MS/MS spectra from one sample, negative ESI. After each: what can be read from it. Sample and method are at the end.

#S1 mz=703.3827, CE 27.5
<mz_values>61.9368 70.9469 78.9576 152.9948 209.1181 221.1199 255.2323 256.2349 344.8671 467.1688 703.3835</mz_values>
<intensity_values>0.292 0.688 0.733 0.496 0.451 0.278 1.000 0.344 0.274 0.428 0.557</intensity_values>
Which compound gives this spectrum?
Best ion formula, uncertain: C35H60O12P-.

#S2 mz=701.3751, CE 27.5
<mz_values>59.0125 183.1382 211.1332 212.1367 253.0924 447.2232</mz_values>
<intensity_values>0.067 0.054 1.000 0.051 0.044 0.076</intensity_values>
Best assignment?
No annotation.

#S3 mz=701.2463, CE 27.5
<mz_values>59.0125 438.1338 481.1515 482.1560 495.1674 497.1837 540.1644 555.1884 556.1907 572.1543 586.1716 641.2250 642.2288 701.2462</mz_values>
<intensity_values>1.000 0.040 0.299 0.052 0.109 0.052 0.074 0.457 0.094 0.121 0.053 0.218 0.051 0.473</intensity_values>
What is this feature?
Tentative formulas, best first: C34H39F2N4O8S- 0.81. The first would be C34H40F2N4O8S as [M-H]-. Under C34H39F2N4O8S-: assigned ions: 641.2250 C32H35F2N4O6S-, 572.1543 C32H27FNO6S-. Losses from the precursor: C2H4O2 to 641.2250, C6H10O4 to 555.1884.

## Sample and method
Source given for the study: Cheniella glauca
MS platform: Q Exactive
Dataset: Reference metabolome of Cheniella glauca, several tissues, redundant spectra removed
